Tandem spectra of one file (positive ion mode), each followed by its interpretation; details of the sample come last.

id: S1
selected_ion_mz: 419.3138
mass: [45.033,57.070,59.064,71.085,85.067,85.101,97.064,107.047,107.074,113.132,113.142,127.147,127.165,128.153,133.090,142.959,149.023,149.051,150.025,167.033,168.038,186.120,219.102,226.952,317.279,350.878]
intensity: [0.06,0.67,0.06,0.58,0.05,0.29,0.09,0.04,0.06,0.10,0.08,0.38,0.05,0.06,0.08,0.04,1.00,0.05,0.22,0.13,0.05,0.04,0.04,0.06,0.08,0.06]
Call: Likely formula C26H42O4 ([M+H]+, ion C26H43O4+). A better scan would help confirm this. Estimated probability 0.84. It comes off at 14.8 min.
Peak formulas, by exact mass: 45.033 C2H5O+; 57.070 C4H9+; 71.085 C5H11+; 85.101 C6H13+; 97.064 C6H9O+; 113.132 C8H17+; 149.023 C8H5O3+; 167.033 C8H7O4+
Candidates for C26H42O4 [M+H]+, with the chance of each: Diisononyl phthalate, CC(C)CCCCCCOC(=O)c1ccccc1C(=O)OCCCCCCC(C)C 30%; Bis(3,5,5-trimethylhexyl) phthalate, CC(CCOC(=O)c1ccccc1C(=O)OCCC(C)CC(C)(C)C)CC(C)(C)C 7%; bis(3,4,5-trimethylhexyl) benzene-1,2-dicarboxylate, CC(C)C(C)C(C)CCOC(=O)c1ccccc1C(=O)OCCC(C)C(C)C(C)C 5%; bis(4,6-dimethylheptyl) benzene-1,2-dicarboxylate, CC(C)CC(C)CCCOC(=O)c1ccccc1C(=O)OCCCC(C)CC(C)C 4%; bis(5-ethylheptyl) benzene-1,2-dicarboxylate, CCC(CC)CCCCOC(=O)c1ccccc1C(=O)OCCCCC(CC)CC 3%; not listed 51%

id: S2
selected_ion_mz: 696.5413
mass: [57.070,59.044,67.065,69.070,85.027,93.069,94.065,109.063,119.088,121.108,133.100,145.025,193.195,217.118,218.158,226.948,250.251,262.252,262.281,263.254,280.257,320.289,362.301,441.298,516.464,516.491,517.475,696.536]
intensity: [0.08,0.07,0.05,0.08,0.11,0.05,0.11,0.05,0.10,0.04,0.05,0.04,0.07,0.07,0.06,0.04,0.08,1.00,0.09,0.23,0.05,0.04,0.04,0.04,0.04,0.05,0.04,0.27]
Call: Low-mass fragments fit 94.065 C6H8N+, 93.069 C7H9+, 69.070 C5H9+, 57.070 C4H9+. It comes off at 15.1 min.

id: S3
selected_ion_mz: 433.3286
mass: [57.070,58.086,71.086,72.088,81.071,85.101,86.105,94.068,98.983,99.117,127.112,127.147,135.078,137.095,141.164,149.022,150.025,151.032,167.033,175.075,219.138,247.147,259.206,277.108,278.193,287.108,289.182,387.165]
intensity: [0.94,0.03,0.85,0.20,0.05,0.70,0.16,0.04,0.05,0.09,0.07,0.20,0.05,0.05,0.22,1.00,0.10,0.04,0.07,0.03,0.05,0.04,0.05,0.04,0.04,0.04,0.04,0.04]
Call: Likely formula C27H44O4 ([M+H]+, ion C27H45O4+). Estimated probability 0.87. It comes off at 15.2 min.
Peak formulas, by exact mass: 57.070 C4H9+; 71.086 C5H11+; 85.101 C6H13+; 99.117 C7H15+; 127.112 C8H15O+; 127.147 C9H19+; 141.164 C10H21+; 149.022 C8H5O3+; 167.033 C8H7O4+; 219.138 C14H19O2+; 259.206 C18H27O+
Candidates for C27H44O4 [M+H]+, with the chance of each: CC(C)CCCCCCCOC(=O)c1ccccc1C(=O)OCCCCCCC(C)C 14%; 2-O-decyl 1-O-nonyl benzene-1,2-dicarboxylate, CCCCCCCCCCOC(=O)c1ccccc1C(=O)OCCCCCCCCC 9%; not listed 77%

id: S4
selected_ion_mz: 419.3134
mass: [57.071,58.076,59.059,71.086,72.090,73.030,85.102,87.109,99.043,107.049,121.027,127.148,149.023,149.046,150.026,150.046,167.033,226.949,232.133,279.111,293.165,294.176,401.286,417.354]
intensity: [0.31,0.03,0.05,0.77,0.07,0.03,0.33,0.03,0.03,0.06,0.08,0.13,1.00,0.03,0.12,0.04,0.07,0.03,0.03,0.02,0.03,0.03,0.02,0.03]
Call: Tentative formulas, best first: C26H43O4+ (54% of fragment height). The first would be C26H42O4 as [M+H]+. If C26H43O4+: fragment formulas: 167.033 C8H7O4+, 149.023 C8H5O3+, 127.148 C9H19+, 107.049 C7H7O+, 85.102 C6H13+, 71.086 C5H11+, 57.071 C4H9+. It comes off at 15.1 min.

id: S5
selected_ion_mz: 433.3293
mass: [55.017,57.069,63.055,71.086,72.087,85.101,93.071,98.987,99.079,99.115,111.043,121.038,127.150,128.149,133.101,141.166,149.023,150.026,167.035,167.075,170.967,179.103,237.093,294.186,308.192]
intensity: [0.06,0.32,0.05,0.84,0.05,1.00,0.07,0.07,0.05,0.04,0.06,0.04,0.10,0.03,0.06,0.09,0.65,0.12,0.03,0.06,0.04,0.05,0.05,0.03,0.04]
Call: Likely formula C27H44O4 ([M+H]+, ion C27H45O4+). Estimated probability 0.88. It comes off at 15.1 min.
Peak formulas, by exact mass: 55.017 C3H3O+; 57.069 C4H9+; 71.086 C5H11+; 85.101 C6H13+; 133.101 C10H13+; 149.023 C8H5O3+
Candidates for C27H44O4 [M+H]+, with the chance of each: CC(C)CCCCCCCOC(=O)c1ccccc1C(=O)OCCCCCCC(C)C 14%; 2-O-decyl 1-O-nonyl benzene-1,2-dicarboxylate, CCCCCCCCCCOC(=O)c1ccccc1C(=O)OCCCCCCCCC 9%; not listed 77%

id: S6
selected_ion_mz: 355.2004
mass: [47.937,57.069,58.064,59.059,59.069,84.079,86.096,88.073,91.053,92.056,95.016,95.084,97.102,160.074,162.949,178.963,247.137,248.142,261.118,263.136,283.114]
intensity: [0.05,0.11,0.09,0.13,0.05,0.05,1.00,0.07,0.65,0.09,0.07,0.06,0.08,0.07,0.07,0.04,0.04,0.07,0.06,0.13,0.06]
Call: Ion formula probably C21H27N2O3+. A better scan would help confirm this. Estimated probability 0.78. It comes off at 14.8 min.
Peak formulas, by exact mass: 57.069 C4H9+; 58.064 C3H8N+; 86.096 C5H12N+; 97.102 C7H13+; 160.074 C10H10NO+; 248.142 C18H18N+

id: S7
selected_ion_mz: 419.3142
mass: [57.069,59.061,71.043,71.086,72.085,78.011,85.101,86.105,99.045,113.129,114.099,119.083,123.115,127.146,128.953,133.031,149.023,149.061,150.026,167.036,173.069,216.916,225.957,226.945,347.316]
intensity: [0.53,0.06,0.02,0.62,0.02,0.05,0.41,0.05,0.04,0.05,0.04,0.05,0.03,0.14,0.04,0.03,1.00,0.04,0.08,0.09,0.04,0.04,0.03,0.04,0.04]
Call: Likely formula C26H42O4 ([M+H]+, ion C26H43O4+). A better scan would help confirm this. Estimated probability 0.84. It comes off at 14.9 min.
Peak formulas, by exact mass: 57.069 C4H9+; 71.086 C5H11+; 85.101 C6H13+; 149.023 C8H5O3+
Candidates for C26H42O4 [M+H]+, with the chance of each: Diisononyl phthalate, CC(C)CCCCCCOC(=O)c1ccccc1C(=O)OCCCCCCC(C)C 30%; Bis(3,5,5-trimethylhexyl) phthalate, CC(CCOC(=O)c1ccccc1C(=O)OCCC(C)CC(C)(C)C)CC(C)(C)C 7%; bis(3,4,5-trimethylhexyl) benzene-1,2-dicarboxylate, CC(C)C(C)C(C)CCOC(=O)c1ccccc1C(=O)OCCC(C)C(C)C(C)C 5%; bis(4,6-dimethylheptyl) benzene-1,2-dicarboxylate, CC(C)CC(C)CCCOC(=O)c1ccccc1C(=O)OCCCC(C)CC(C)C 4%; bis(5-ethylheptyl) benzene-1,2-dicarboxylate, CCC(CC)CCCCOC(=O)c1ccccc1C(=O)OCCCCC(CC)CC 3%; not listed 51%

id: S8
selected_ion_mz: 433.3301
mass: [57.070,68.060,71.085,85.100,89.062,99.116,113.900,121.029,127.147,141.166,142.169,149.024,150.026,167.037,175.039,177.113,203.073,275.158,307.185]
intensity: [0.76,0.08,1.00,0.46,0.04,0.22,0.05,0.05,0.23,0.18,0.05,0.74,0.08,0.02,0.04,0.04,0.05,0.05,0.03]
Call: Likely formula C27H44O4 ([M+H]+, ion C27H45O4+). Estimated probability 0.89. It comes off at 15.1 min.
Peak formulas, by exact mass: 57.070 C4H9+; 71.085 C5H11+; 85.100 C6H13+; 99.116 C7H15+; 121.029 C7H5O2+; 127.147 C9H19+; 149.024 C8H5O3+; 175.039 C10H7O3+
Candidates for C27H44O4 [M+H]+, with the chance of each: CC(C)CCCCCCCOC(=O)c1ccccc1C(=O)OCCCCCCC(C)C 14%; 2-O-decyl 1-O-nonyl benzene-1,2-dicarboxylate, CCCCCCCCCCOC(=O)c1ccccc1C(=O)OCCCCCCCCC 9%; not listed 77%

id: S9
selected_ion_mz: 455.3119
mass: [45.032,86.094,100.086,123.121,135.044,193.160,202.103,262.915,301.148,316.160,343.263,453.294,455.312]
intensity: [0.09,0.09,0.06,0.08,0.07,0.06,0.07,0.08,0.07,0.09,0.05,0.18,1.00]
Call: Ion formula C27H44NaO4+; adduct and structure open. Another ion of the same compound would help confirm this. It comes off at 15.1 min.

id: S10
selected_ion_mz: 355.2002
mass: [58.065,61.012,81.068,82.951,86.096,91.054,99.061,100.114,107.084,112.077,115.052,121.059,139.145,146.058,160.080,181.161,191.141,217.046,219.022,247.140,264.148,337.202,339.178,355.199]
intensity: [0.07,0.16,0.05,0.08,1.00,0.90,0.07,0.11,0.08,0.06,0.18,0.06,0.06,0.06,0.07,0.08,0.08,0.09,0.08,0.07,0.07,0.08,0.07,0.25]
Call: Ion formula probably C21H27N2O3+. Estimated probability 0.79. It comes off at 15.0 min.
Peak formulas, by exact mass: 58.065 C3H8N+; 86.096 C5H12N+; 91.054 C7H7+; 355.199 precursor

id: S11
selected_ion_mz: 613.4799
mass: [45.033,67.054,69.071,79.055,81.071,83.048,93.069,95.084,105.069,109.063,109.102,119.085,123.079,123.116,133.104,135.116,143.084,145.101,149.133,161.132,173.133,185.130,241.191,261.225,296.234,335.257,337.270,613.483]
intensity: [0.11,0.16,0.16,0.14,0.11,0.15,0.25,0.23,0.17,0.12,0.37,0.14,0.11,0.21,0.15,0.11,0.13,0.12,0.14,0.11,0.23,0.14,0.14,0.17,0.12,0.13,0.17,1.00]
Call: Ion formula probably C39H65O5+. It comes off at 15.2 min.

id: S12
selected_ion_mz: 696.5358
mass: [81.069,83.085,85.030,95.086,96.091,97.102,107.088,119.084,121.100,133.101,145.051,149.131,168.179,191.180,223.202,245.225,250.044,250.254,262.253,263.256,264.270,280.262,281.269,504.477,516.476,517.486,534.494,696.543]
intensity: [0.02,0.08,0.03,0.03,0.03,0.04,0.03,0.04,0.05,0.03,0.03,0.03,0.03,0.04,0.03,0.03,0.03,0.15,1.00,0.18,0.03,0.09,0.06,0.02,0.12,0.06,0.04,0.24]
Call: Tentatively the lipid HexCer 34:3;O2 (C40H73NO8, [M+H]+). A better scan would help confirm this. Estimated probability 0.69. It comes off at 15.2 min.
Peak formulas, by exact mass: 83.085 C6H11+; 97.102 C7H13+; 262.253 C18H32N+; 280.262 C18H34NO+; 516.476 C34H62NO2+; 696.543 precursor

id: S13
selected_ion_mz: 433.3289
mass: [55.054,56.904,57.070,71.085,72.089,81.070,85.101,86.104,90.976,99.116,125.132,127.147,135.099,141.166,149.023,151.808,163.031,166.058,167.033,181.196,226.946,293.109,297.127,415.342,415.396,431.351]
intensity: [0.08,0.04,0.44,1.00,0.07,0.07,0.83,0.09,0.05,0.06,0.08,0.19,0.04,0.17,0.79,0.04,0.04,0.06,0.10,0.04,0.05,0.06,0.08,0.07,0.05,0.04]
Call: Likely formula C27H44O4 ([M+H]+, ion C27H45O4+). Estimated probability 0.88. It comes off at 15.1 min.
Peak formulas, by exact mass: 55.054 C4H7+; 57.070 C4H9+; 71.085 C5H11+; 81.070 C6H9+; 85.101 C6H13+; 99.116 C7H15+; 125.132 C9H17+; 127.147 C9H19+; 149.023 C8H5O3+; 167.033 C8H7O4+
Candidates for C27H44O4 [M+H]+, with the chance of each: CC(C)CCCCCCCOC(=O)c1ccccc1C(=O)OCCCCCCC(C)C 14%; 2-O-decyl 1-O-nonyl benzene-1,2-dicarboxylate, CCCCCCCCCCOC(=O)c1ccccc1C(=O)OCCCCCCCCC 9%; not listed 77%

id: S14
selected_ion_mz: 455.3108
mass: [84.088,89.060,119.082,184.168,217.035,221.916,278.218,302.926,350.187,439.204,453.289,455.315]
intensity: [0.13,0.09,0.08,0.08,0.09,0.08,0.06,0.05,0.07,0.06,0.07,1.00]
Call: Ion formula C27H44NaO4+; adduct and structure open. Another ion of the same compound would help confirm this. It comes off at 15.2 min.

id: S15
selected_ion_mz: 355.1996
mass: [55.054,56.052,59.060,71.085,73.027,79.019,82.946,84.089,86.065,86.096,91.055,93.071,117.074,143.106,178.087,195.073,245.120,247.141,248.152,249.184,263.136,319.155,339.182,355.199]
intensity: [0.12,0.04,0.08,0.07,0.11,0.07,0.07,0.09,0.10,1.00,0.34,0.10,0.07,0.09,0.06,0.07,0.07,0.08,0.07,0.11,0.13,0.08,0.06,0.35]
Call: Ion formula probably C21H27N2O3+. Estimated probability 0.80. It comes off at 14.8 min.
Peak formulas, by exact mass: 55.054 C4H7+; 59.060 C2H7N2+; 71.085 C5H11+; 79.019 C5H3O+; 86.096 C5H12N+; 91.055 C7H7+; 93.071 C7H9+; 143.106 C8H15O2+; 355.199 precursor

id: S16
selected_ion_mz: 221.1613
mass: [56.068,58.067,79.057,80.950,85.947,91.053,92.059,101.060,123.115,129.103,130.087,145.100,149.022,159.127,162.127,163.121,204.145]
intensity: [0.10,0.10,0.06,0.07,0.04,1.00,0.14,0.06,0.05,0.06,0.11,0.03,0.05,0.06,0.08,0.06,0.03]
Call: Low-mass fragments fit 130.087 C6H12NO2+, 129.103 C6H13N2O+. It comes off at 14.9 min.

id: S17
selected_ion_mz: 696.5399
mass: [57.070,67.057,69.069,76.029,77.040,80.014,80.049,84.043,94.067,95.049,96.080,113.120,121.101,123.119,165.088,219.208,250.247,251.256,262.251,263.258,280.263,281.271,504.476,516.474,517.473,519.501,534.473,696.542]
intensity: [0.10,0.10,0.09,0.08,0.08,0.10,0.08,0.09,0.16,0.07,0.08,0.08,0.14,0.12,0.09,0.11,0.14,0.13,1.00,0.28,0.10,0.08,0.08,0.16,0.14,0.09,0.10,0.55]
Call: Ion formula probably C40H74NO8+. Class: Sphingolipids. Estimated probability 0.58. It comes off at 15.1 min.
Peak formulas, by exact mass: 57.070 C4H9+; 69.069 C5H9+; 95.049 C6H7O+; 121.101 C9H13+; 262.251 C18H32N+; 280.263 C18H34NO+; 504.476 C33H62NO2+; 534.473 C30H64NO6+; 696.542 precursor

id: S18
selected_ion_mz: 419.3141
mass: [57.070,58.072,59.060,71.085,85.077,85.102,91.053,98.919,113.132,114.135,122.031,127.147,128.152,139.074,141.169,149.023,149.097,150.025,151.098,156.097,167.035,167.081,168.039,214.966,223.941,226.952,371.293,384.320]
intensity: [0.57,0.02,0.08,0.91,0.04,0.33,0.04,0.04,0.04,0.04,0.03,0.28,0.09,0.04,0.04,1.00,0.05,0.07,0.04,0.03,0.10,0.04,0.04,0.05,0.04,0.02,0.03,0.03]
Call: Tentative formulas, best first: C26H43O4+ (52% of fragment height). The first would be C26H42O4 as [M+H]+. If C26H43O4+: peaks explained: 149.097 C10H13O+, 149.023 C8H5O3+, 91.053 C7H7+, 85.102 C6H13+, 71.085 C5H11+, 57.070 C4H9+. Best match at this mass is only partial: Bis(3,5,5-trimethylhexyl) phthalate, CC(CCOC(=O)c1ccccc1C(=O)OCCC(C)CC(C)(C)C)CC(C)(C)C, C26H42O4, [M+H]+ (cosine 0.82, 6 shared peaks). It comes off at 14.8 min.

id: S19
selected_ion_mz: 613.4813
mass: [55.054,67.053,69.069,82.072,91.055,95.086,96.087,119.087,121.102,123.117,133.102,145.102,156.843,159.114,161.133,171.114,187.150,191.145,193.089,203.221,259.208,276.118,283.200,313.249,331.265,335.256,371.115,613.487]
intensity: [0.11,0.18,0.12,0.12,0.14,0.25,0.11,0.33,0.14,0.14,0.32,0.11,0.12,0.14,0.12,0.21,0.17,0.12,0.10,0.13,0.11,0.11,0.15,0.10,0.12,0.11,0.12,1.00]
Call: Low-mass fragments fit 161.133 C12H17+, 133.102 C10H13+, 123.117 C9H15+, 95.086 C7H11+, 91.055 C7H7+, 69.069 C5H9+, 55.054 C4H7+. It comes off at 15.2 min.

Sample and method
Sample origin: Nepenthes x ventrata
Instrument: Bruker Daltonics maXis series
Preparation in this study: Tissue powder extracted with MeOH:ammonium acetate buffer (polar) or MTBE:MeOH:water (lipid); UPLC-ESI-qTOF (Bruker maXis), positive mode, data-dependent MS/MS; polar extracts injected concentrated and 1:10 diluted.
Sample: method: diluted 1:10 injection, positive mode; time: 0 h; extract: non-polar (MTBE); treatment: untreated (no prey); material: pitcher tissue
Project: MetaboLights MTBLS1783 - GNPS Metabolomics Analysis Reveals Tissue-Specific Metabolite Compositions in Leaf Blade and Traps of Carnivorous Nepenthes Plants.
